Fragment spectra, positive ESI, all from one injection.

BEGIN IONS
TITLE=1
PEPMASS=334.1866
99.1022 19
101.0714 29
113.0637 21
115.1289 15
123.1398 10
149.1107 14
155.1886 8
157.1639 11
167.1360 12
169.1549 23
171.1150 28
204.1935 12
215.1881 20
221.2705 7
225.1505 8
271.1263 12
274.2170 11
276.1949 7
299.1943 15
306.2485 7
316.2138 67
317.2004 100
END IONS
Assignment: Ion formula C15H28NO7+; adduct and structure open. This scan alone may not settle the call. It comes off at 7.4 min.

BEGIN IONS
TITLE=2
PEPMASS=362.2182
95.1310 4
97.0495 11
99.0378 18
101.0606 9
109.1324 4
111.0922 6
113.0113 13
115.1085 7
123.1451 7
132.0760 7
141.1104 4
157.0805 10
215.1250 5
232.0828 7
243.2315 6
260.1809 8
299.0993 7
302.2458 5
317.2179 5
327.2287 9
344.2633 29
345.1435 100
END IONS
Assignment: Ion formula C17H32NO7+; adduct and structure open. This scan alone may not settle the call. It comes off at 7.4 min.

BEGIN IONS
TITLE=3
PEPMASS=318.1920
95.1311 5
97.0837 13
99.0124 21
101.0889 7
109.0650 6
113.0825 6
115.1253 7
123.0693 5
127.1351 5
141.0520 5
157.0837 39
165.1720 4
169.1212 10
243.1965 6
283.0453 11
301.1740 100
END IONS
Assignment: Ion formula C15H28NO6+; adduct and structure open. This scan alone may not settle the call. Some main peaks are unassigned, so the spectrum may be mixed. It comes off at 7.5 min.

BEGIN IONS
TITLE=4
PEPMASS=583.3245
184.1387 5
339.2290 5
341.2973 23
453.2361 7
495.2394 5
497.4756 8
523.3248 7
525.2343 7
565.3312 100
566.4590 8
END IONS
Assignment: Ion formula probably C32H48NaO8+. This scan alone may not settle the call. Some main peaks are unassigned, so the spectrum may be mixed. It comes off at 7.5 min.

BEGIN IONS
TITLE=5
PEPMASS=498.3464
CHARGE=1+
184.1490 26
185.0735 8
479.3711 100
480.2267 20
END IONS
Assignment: Ion formula probably C24H51NO7P+. What was isolated is the M+2 isotope of that ion. It comes off at 7.5 min.

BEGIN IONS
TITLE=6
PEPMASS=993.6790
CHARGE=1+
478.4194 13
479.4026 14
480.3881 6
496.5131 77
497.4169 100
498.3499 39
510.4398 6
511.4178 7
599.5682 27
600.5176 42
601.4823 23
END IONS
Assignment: Ion formula probably C48H101N2O14P2+. What was isolated is the M+2 isotope of that ion. It comes off at 7.5 min.

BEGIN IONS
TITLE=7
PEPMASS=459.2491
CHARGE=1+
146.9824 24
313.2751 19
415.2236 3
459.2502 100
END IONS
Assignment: [M+Na]+ of C21H41O7P; a weak lead is C=COP(=O)(O)OCC(O)COC(=O)CCCCCCCCCCCCCCC or something close to it. Likely class: Glycerophospholipids. It comes off at 7.6 min.
Possible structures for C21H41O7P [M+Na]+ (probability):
C=COP(=O)(O)OCC(O)COC(=O)CCCCCCCCCCCCCCC, p=0.25
CCCCCCCCCCCCCCCC(=O)OCC(O)COP1(=O)OCCO1 (in silico), p=0.10
not listed, p=0.65
Peak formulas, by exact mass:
146.9824 = C2H5NaO4P+
313.2751 = C19H37O3+
459.2502 = C21H41NaO7P+ (precursor)

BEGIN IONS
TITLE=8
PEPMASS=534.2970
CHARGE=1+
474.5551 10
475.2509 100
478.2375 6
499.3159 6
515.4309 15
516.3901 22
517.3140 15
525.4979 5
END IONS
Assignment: Ion formula C24H50KNO7P+; adduct and structure open. This scan alone may not settle the call. Some main peaks are unassigned, so the spectrum may be mixed. It comes off at 7.7 min.

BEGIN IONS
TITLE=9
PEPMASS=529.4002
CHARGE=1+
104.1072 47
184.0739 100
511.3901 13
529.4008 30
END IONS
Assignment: Mass differences fit H2O to 511.3901. Tentative formulas, best first: C32H53N2O4+ 0.77; C25H58N2O7P+ 0.20. The first would be C32H52N2O4 as [M+H]+. If C32H53N2O4+: assigned ions: 511.3901 C32H51N2O3+, 104.1072 C5H14NO+. It comes off at 7.7 min.

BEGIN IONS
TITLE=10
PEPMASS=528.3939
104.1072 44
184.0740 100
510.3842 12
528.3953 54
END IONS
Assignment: Mass differences fit H2O to 510.3842. Small ions: 104.1072 C5H14NO+. It comes off at 7.8 min.

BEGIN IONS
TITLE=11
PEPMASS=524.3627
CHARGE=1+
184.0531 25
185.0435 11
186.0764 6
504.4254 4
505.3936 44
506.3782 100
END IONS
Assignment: Ion formula C26H53NO7P+; adduct and structure open. What was isolated is the M+2 isotope of that ion. It comes off at 7.8 min.

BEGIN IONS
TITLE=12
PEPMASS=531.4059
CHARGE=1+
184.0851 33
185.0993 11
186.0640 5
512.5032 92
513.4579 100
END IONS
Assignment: Ion formula probably C33H55O5+. This scan alone may not settle the call. Some main peaks are unassigned, so the spectrum may be mixed. It comes off at 7.8 min.

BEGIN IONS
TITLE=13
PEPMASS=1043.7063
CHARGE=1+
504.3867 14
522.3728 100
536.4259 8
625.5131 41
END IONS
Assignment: Ion formula probably C52H105N2O14P2+. This scan alone may not settle the call. Some main peaks are unassigned, so the spectrum may be mixed. It comes off at 7.8 min.

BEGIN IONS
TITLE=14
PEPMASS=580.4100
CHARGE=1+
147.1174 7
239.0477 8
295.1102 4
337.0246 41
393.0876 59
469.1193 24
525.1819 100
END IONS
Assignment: Ion formula probably C28H59N3O7P+. This scan alone may not settle the call. Some main peaks are unassigned, so the spectrum may be mixed. It comes off at 7.9 min.

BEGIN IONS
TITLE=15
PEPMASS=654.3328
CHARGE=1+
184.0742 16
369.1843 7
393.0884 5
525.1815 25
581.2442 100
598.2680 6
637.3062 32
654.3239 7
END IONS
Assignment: Ion formula probably C33H54NO8P2+. It comes off at 7.9 min.
Possible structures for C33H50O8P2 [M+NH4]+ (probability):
CC(C)(C)c1ccc(OP2(=O)OCC3(CO2)COP(=O)(Oc2ccc(C(C)(C)C)cc2C(C)(C)C)OC3)c(C(C)(C)C)c1, p=0.33
not listed, p=0.67
Peak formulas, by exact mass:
184.0742 = C5H15NO4P+
369.1843 = C19H30O5P+
393.0884 = C15H23O8P2+
525.1815 = C25H35O8P2+
581.2442 = C29H43O8P2+ loss of C4H11N
637.3062 = C33H51O8P2+ loss of NH3

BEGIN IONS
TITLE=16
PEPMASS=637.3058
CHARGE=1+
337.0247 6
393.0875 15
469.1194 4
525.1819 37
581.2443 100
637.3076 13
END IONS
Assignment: Ion formula probably C33H51O8P2+. This ion alone may not settle the call. It comes off at 8.0 min.
Peak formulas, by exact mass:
337.0247 = C11H15O8P2+
393.0875 = C15H23O8P2+
469.1194 = C21H27O8P2+
525.1819 = C25H35O8P2+
581.2443 = C29H43O8P2+ loss of C4H8
637.3076 = C33H51O8P2+ (precursor)

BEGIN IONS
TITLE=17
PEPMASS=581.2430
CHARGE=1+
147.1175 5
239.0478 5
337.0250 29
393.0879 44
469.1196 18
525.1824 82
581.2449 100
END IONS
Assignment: Mass differences fit C4H8 to 525.1824. Small ions: 147.1175 C11H15+. Tentative formulas, best first: C29H43O8P2+ 0.13. It comes off at 8.0 min.

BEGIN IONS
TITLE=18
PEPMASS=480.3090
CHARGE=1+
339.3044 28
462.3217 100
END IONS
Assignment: Ion formula probably C23H47NO7P+. Some main peaks are unassigned, so the spectrum may be mixed. It comes off at 8.0 min.

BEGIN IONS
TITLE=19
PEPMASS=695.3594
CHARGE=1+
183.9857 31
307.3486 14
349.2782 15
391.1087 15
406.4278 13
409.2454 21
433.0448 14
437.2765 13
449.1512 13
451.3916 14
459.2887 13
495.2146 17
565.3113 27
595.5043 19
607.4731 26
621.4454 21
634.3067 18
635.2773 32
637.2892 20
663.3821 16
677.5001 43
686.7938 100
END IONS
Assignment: Ion formula probably C35H57N2O8P2+. This ion alone may not settle the call. It comes off at 8.1 min.

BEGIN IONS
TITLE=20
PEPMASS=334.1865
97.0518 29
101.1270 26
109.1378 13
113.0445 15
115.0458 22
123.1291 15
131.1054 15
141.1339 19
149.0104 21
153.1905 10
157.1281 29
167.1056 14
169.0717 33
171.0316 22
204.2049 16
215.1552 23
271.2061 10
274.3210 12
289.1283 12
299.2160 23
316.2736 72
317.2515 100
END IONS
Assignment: Mass differences fit C2H7N to 289.1283. It comes off at 8.2 min.

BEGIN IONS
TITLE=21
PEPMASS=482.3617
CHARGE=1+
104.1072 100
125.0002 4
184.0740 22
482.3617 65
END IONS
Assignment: Likely the lipid LPC O-16:0 (C24H52NO6P, [M+H]+). It comes off at 8.2 min.
Peak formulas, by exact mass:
104.1072 = C5H14NO+
125.0002 = C2H6O4P+
184.0740 = C5H15NO4P+
482.3617 = C24H53NO6P+ (precursor)

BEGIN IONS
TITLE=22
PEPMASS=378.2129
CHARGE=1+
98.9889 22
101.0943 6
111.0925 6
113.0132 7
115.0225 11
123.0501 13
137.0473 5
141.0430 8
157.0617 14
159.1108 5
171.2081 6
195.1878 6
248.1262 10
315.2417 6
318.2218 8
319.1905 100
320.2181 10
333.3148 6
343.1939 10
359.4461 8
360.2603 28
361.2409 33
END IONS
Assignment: Small ions: 157.0617 C6H9N2O3+, 111.0925 C6H11N2+. It comes off at 8.3 min.

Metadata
MS platform: LTQ Velos ETD
Run type: pooled QC
Method: LC-MS/MS lipidomics positive mode
Data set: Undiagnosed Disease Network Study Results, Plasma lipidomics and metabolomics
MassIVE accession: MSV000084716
